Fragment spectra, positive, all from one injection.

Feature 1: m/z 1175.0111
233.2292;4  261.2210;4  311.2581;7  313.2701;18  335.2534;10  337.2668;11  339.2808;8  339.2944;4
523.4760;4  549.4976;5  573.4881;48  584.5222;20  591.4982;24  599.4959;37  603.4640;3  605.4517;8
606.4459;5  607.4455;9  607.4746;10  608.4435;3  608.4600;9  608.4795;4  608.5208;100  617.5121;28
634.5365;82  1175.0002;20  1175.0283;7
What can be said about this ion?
Composition C72H136NO10+; not identified further. Another ion of the same compound would help confirm this. Some main peaks are unassigned, so the spectrum may be mixed. It comes off at 7.3 min.

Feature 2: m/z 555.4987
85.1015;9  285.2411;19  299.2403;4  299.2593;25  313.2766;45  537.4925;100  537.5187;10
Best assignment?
Best ion formula, uncertain: C34H67O5+. Another ion of the same compound would help confirm this. It comes off at 7.4 min.

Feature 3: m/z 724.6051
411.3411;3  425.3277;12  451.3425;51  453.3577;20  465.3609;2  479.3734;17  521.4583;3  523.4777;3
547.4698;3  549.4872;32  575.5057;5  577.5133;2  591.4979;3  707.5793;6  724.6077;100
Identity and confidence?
Best ion formula, uncertain: C43H82NO7+. It comes off at 7.8 min.
Peak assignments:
  724.6077 precursor
  707.5793 C43H79O7+
  591.4979 C37H67O5+
  575.5057 C37H67O4+
  549.4872 C35H65O4+
  547.4698 C35H63O4+
  521.4583 C33H61O4+
  479.3734 C29H51O5+
  465.3609 C28H49O5+
  453.3577 C27H49O5+
  451.3425 C27H47O5+
  425.3277 C25H45O5+

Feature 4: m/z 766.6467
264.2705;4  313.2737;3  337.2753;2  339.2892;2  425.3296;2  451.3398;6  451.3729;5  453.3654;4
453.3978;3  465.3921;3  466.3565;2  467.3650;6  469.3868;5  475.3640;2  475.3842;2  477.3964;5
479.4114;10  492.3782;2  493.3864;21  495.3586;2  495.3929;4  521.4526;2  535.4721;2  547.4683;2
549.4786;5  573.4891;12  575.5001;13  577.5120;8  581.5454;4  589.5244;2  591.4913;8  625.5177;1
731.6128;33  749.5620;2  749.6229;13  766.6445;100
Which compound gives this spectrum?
Mass differences fit NH3 to 749.6229, H2O + NH3 to 731.6128. Formula: undetermined. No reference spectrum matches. It comes off at 7.8 min.

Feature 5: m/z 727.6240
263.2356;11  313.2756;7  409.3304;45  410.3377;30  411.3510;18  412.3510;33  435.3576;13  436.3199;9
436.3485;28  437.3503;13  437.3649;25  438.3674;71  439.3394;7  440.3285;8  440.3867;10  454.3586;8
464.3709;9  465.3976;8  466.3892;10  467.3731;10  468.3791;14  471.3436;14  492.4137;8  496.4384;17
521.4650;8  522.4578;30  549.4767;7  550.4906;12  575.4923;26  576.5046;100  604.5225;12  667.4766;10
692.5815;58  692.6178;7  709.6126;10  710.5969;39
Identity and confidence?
Mass differences fit NH3 to 710.5969, H2O to 709.6126. Formula: undetermined. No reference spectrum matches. It comes off at 7.4 min.

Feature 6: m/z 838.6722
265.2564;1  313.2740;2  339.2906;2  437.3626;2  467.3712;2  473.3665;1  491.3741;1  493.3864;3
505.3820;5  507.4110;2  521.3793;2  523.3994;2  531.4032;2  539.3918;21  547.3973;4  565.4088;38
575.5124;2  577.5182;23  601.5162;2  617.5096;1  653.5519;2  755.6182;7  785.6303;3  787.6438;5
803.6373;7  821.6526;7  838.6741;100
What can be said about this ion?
Mass differences fit NH3 to 821.6526, H2O + NH3 to 803.6373. Formula: undetermined. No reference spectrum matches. It comes off at 7.8 min.

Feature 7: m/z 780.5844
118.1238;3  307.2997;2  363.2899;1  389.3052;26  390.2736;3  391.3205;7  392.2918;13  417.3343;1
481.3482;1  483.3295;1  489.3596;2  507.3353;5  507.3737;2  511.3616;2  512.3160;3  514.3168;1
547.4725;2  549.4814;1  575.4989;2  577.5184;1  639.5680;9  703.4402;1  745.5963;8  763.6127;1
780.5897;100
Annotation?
Ion C45H83NO7P+, likely [M+H]+ of C45H82NO7P; structure open. It comes off at 7.4 min.
Peak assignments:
  780.5897 precursor
  639.5680 C43H75O3+
  547.4725 C35H63O4+
  512.3160 C27H47NO6P+
  417.3343 C27H45O3+
  391.3205 C25H43O3+
  390.2736 C20H41NO4P+
  389.3052 C25H41O3+
  363.2899 C23H39O3+
  307.2997 C21H39O+
  118.1238 C6H16NO+

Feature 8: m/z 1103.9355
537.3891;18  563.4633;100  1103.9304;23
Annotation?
Composition C66H128NaO10+; not identified further. Another ion of the same compound would help confirm this. Some main peaks are unassigned, so the spectrum may be mixed. It comes off at 7.3 min.

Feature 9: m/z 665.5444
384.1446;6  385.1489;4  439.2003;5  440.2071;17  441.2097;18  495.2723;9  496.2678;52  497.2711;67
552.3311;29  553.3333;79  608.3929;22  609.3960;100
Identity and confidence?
Best ion formula, uncertain: C39H73N2O6+. Another ion of the same compound would help confirm this. It comes off at 7.4 min.

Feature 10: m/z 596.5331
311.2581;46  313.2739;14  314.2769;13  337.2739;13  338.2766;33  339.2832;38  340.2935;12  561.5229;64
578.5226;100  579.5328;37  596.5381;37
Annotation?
Best ion formula, uncertain: C37H71O5+. What was isolated is the M+1 isotope of that ion. It comes off at 7.9 min.

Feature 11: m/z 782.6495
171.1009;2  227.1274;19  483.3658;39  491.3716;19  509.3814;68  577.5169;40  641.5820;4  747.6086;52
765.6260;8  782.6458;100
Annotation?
Best ion formula, uncertain: C46H88NO8+. It comes off at 7.5 min.
Peak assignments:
  782.6458 precursor
  765.6260 C46H85O8+
  747.6086 C46H83O7+
  641.5820 C43H77O3+
  577.5169 C37H69O4+
  509.3814 C30H53O6+
  483.3658 C28H51O6+
  227.1274 C12H19O4+

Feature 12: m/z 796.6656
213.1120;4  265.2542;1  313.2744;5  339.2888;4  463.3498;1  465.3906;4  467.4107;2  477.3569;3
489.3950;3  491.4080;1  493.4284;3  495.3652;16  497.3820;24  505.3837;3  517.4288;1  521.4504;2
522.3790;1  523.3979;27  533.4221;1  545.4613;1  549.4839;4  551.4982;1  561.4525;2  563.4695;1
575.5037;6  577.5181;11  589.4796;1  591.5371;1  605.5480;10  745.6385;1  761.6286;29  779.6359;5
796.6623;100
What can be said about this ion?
Best ion formula, uncertain: C47H90NO8+. It comes off at 7.8 min.
Peak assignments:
  796.6623 precursor
  779.6359 C47H87O8+
  761.6286 C47H85O7+
  605.5480 C39H73O4+
  577.5181 C37H69O4+
  575.5037 C37H67O4+
  549.4839 C35H65O4+
  523.3979 C31H55O6+
  497.3820 C29H53O6+
  495.3652 C29H51O6+
  493.4284 C31H57O4+
  491.4080 C31H55O4+
  467.4107 C29H55O4+
  465.3906 C29H53O4+
  339.2888 C21H39O3+
  313.2744 C19H37O3+
  213.1120 C11H17O4+

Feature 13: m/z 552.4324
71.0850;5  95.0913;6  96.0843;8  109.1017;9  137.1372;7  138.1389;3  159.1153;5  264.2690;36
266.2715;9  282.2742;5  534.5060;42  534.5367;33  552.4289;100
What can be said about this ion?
By mass alone: 109.1017 C8H13+, 71.0850 C5H11+. Formula: undetermined. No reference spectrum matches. It comes off at 7.4 min.

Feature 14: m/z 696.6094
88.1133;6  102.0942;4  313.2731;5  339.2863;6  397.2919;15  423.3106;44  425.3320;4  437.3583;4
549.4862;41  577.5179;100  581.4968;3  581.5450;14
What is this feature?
Ion C42H82NO6+, likely [M+NH4]+ of C42H78O6; structure open. It comes off at 7.8 min.
Peak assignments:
  581.5450 C37H73O4+
  577.5179 C37H69O4+
  549.4862 C35H65O4+
  397.2919 C23H41O5+
  339.2863 C21H39O3+
  313.2731 C19H37O3+

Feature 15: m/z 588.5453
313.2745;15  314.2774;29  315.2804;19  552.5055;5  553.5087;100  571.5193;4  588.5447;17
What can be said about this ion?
Mass differences fit H2O + NH3 to 553.5087. Ranked ion formulas (unconfirmed): C35H75NO3P+ 0.77. The first would be C35H74NO3P as [M+H]+. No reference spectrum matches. It comes off at 7.8 min.

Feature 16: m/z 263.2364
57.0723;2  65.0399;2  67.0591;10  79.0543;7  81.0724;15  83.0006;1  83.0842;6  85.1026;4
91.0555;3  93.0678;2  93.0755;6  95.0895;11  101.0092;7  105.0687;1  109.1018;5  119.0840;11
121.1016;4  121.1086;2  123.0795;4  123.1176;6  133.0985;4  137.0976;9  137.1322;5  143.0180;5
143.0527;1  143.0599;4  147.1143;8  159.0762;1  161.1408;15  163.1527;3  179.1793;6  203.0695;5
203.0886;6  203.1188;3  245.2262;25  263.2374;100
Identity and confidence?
Composition C18H31O+; not identified further. It comes off at 7.5 min.

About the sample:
Source: Homo sapiens
Method: positive ion mode
Dose: 1 uM
Material: white adipose tissue
Time: 7 days
Dataset: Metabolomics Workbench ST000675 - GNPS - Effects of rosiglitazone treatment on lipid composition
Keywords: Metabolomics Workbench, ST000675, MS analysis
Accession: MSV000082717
